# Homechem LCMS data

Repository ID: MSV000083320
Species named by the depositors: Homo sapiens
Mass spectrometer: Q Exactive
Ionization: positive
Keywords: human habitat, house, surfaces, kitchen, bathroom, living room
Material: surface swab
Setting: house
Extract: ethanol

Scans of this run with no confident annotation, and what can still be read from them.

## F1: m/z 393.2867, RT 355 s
	81.070 Th, 45 (C6H9+)
	83.086 Th, 34
	85.101 Th, 276 (C6H13+)
	87.044 Th, 242 (C4H7O2+)
	89.060 Th, 471 (C4H9O2+)
	103.039 Th, 1000 (C4H7O3+)
	103.075 Th, 479 (C5H11O2+)
	107.086 Th, 38
	121.086 Th, 140 (C5H13O3+)
	131.070 Th, 163 (C6H11O3+)
	133.086 Th, 224
	147.065 Th, 68 (C6H11O4+)
	147.102 Th, 34
	149.023 Th, 34
	163.097 Th, 32
	207.123 Th, 130 (C9H19O5+)
	235.118 Th, 39
	253.128 Th, 36
Assignment: Tentatively 2-[2-[2-[2-(2-decoxyethoxy)ethoxy]ethoxy]ethoxy]acetic acid, CCCCCCCCCCOCCOCCOCCOCCOCC(=O)O or a related isomer (C20H40O7, [M+H]+).
Chance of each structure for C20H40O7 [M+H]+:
- 2-[2-[2-[2-(2-decoxyethoxy)ethoxy]ethoxy]ethoxy]acetic acid, CCCCCCCCCCOCCOCCOCCOCCOCC(=O)O: 64%
- something else: 36%

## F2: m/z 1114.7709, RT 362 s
	83.086 Th, 14
	85.101 Th, 302 (C6H13+)
	87.044 Th, 286 (C4H7O2+)
	89.060 Th, 1000 (C4H9O2+)
	99.117 Th, 21
	103.075 Th, 22
	107.070 Th, 16
	113.060 Th, 21
	115.076 Th, 11
	117.091 Th, 63 (C6H13O2+)
	131.071 Th, 58 (C6H11O3+)
	133.086 Th, 441
	175.097 Th, 25
	177.112 Th, 108 (C8H17O4+)
	221.139 Th, 17
	447.346 Th, 11
	1114.766 Th, 10 (C53H112NO22+ (precursor))
Assignment: Tentative composition C53H112NO22+.
Chance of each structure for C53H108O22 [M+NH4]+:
- CCCCCCCCCCCOCCOCCOCCOCCOCCOCCOCCOCCOCCOCCOCCOCCOCCOCCOCCOCCOCCOCCOCCOCCOCCO: 32%
- something else: 68%

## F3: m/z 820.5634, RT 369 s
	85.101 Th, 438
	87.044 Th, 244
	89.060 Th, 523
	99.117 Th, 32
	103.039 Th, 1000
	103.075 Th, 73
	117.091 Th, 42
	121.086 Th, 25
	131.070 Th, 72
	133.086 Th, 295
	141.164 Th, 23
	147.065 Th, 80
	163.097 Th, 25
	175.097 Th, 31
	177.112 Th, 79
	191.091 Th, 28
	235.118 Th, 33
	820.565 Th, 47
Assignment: Small ions: 131.070 C6H11O3+, 103.075 C5H11O2+, 103.039 C4H7O3+, 89.060 C4H9O2+, 87.044 C4H7O2+, 85.101 C6H13+.

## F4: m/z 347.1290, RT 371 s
	81.070 Th, 247 (C6H9+)
	91.054 Th, 1000 (C7H7+)
	93.070 Th, 222 (C7H9+)
	95.086 Th, 333 (C7H11+)
	105.070 Th, 117 (C8H9+)
	107.086 Th, 280 (C8H11+)
	109.101 Th, 151
	111.117 Th, 126
	119.086 Th, 206 (C9H11+)
	121.101 Th, 380
	123.117 Th, 113
	133.101 Th, 123
	135.117 Th, 183
	149.097 Th, 112 (C10H13O+)
	159.117 Th, 103
	161.132 Th, 112
	175.148 Th, 126
	181.101 Th, 116 (C14H13+)
Assignment: Tentative composition C22H19O4+.

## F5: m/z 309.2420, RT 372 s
	79.055 Th, 323 (C6H7+)
	81.070 Th, 557 (C6H9+)
	83.086 Th, 243 (C6H11+)
	93.070 Th, 559 (C7H9+)
	95.049 Th, 252 (C6H7O+)
	95.086 Th, 430 (C7H11+)
	97.101 Th, 197 (C7H13+)
	105.070 Th, 237 (C8H9+)
	107.086 Th, 393 (C8H11+)
	109.101 Th, 251 (C8H13+)
	119.086 Th, 249 (C9H11+)
	121.101 Th, 315 (C9H13+)
	133.101 Th, 260
	135.117 Th, 269 (C10H15+)
	147.117 Th, 260 (C11H15+)
	161.133 Th, 189 (C12H17+)
	277.217 Th, 1000 (C18H29O2+ (loss of CH4O))
	309.245 Th, 285 (C19H33O3+ (precursor))
Assignment: Probably FA 18:3;O methyl ester, C19H32O3, as [M+H]+.

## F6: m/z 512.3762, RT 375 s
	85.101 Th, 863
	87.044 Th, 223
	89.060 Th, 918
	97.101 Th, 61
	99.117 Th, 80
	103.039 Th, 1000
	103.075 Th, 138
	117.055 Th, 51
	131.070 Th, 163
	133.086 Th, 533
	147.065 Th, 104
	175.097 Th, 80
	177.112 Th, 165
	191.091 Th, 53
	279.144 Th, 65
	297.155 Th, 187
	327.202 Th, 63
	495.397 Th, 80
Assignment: Small ions: 131.070 C6H11O3+, 117.055 C5H9O3+, 103.075 C5H11O2+, 103.039 C4H7O3+, 99.117 C7H15+, 97.101 C7H13+, 89.060 C4H9O2+, 87.044 C4H7O2+, 85.101 C6H13+.

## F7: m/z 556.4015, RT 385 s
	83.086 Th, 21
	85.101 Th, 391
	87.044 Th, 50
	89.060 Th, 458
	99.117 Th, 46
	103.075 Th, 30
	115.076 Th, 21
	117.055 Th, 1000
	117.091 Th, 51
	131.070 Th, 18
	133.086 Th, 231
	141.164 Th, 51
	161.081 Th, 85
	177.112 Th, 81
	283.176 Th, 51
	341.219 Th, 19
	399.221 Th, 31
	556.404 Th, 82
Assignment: Small ions: 161.081 C7H13O4+, 141.164 C10H21+, 117.091 C6H13O2+, 117.055 C5H9O3+, 89.060 C4H9O2+, 87.044 C4H7O2+, 85.101 C6H13+.

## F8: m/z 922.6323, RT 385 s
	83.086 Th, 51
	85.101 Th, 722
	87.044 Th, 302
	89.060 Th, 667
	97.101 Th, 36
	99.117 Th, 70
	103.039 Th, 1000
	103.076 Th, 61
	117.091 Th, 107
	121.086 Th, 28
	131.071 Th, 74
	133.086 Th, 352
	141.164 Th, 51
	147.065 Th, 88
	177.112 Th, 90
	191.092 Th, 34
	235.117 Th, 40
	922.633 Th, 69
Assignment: Small ions: 141.164 C10H21+, 131.071 C6H11O3+, 117.091 C6H13O2+, 103.076 C5H11O2+, 103.039 C4H7O3+, 99.117 C7H15+, 89.060 C4H9O2+, 87.044 C4H7O2+, 85.101 C6H13+, 83.086 C6H11+.

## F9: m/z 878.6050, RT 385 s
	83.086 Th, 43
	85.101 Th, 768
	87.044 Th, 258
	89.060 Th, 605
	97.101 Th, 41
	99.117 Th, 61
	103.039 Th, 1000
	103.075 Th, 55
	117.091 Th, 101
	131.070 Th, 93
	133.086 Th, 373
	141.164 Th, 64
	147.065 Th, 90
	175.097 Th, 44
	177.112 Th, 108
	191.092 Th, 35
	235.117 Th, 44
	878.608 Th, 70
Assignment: Small ions: 141.164 C10H21+, 131.070 C6H11O3+, 117.091 C6H13O2+, 103.075 C5H11O2+, 103.039 C4H7O3+, 99.117 C7H15+, 89.060 C4H9O2+, 87.044 C4H7O2+, 85.101 C6H13+.

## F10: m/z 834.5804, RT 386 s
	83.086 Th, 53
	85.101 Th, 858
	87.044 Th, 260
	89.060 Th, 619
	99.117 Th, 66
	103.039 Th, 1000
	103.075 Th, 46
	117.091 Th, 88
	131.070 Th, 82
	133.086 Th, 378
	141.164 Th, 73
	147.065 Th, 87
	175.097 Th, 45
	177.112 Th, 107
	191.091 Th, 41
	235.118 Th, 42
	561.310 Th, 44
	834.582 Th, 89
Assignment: Small ions: 141.164 C10H21+, 131.070 C6H11O3+, 117.091 C6H13O2+, 103.039 C4H7O3+, 99.117 C7H15+, 89.060 C4H9O2+, 87.044 C4H7O2+, 85.101 C6H13+, 83.086 C6H11+.

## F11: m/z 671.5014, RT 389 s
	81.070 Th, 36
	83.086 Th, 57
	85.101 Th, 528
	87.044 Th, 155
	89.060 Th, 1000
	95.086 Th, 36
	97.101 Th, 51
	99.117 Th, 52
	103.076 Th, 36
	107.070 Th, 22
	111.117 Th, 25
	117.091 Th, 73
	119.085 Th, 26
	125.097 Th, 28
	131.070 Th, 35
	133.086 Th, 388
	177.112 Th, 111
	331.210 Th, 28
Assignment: Small ions: 117.091 C6H13O2+, 99.117 C7H15+, 97.101 C7H13+, 89.060 C4H9O2+, 87.044 C4H7O2+, 85.101 C6H13+, 83.086 C6H11+.

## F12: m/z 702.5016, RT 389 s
	83.086 Th, 63 (C6H11+)
	85.101 Th, 885 (C6H13+)
	87.044 Th, 246 (C4H7O2+)
	89.060 Th, 904 (C4H9O2+)
	97.101 Th, 55 (C7H13+)
	99.117 Th, 83 (C7H15+)
	103.039 Th, 1000 (C4H7O3+)
	103.075 Th, 56 (C5H11O2+)
	111.117 Th, 53 (C8H15+)
	117.091 Th, 116 (C6H13O2+)
	131.070 Th, 81 (C6H11O3+)
	133.086 Th, 473
	141.164 Th, 76 (C10H21+)
	147.065 Th, 88 (C6H11O4+)
	175.097 Th, 60 (C8H15O4+)
	177.112 Th, 136 (C8H17O4+)
	429.234 Th, 79 (C18H37O11+)
	702.506 Th, 70 (C34H72NO13+ (precursor))
Assignment: Tentatively CCCCCCCCCCCCOCCOCCOCCOCCOCCOCCOCCOCCOCCOCCOCC(=O)O or a related isomer (C34H68O13, [M+NH4]+).
Chance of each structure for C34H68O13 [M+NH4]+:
- CCCCCCCCCCCCOCCOCCOCCOCCOCCOCCOCCOCCOCCOCCOCC(=O)O: 51%
- something else: 49%

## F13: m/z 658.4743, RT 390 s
	83.086 Th, 66 (C6H11+)
	85.101 Th, 1000 (C6H13+)
	87.044 Th, 225 (C4H7O2+)
	89.060 Th, 685 (C4H9O2+)
	97.101 Th, 51 (C7H13+)
	99.117 Th, 87 (C7H15+)
	103.039 Th, 895 (C4H7O3+)
	103.075 Th, 50 (C5H11O2+)
	111.117 Th, 43 (C8H15+)
	117.091 Th, 97 (C6H13O2+)
	131.070 Th, 82 (C6H11O3+)
	133.086 Th, 362
	141.164 Th, 78 (C10H21+)
	147.065 Th, 78 (C6H11O4+)
	177.112 Th, 106 (C8H17O4+)
	191.092 Th, 37
	385.207 Th, 79 (C16H33O10+)
	658.477 Th, 71 (C32H68NO12+ (precursor))
Assignment: Tentatively CCCCCCCCCCCCOCCOCCOCCOCCOCCOCCOCCOCCOCCOCC(=O)O or a related isomer (C32H64O12, [M+NH4]+). Class: Carboxylic acids and derivatives.
Chance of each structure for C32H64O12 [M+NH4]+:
- CCCCCCCCCCCCOCCOCCOCCOCCOCCOCCOCCOCCOCCOCC(=O)O: 58%
- something else: 42%

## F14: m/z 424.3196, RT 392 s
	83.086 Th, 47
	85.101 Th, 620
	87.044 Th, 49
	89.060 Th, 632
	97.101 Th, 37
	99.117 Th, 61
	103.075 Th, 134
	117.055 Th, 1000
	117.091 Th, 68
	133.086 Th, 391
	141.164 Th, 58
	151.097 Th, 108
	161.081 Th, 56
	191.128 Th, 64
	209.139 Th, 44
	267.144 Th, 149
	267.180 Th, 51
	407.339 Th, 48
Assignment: Small ions: 161.081 C7H13O4+, 151.097 C6H15O4+, 141.164 C10H21+, 117.091 C6H13O2+, 117.055 C5H9O3+, 103.075 C5H11O2+, 99.117 C7H15+, 89.060 C4H9O2+, 85.101 C6H13+. Tentative formulas, best first: C21H47NO5P+, score 0.11.

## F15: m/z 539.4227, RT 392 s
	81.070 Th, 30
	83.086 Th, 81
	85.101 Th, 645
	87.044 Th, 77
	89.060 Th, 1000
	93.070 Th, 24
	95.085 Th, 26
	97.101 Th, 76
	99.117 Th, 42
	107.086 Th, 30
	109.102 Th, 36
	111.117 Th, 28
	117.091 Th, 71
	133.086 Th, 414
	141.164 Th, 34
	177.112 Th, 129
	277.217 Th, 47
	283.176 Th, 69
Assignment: Small ions: 117.091 C6H13O2+, 97.101 C7H13+, 89.060 C4H9O2+, 87.044 C4H7O2+, 85.101 C6H13+, 83.086 C6H11+.
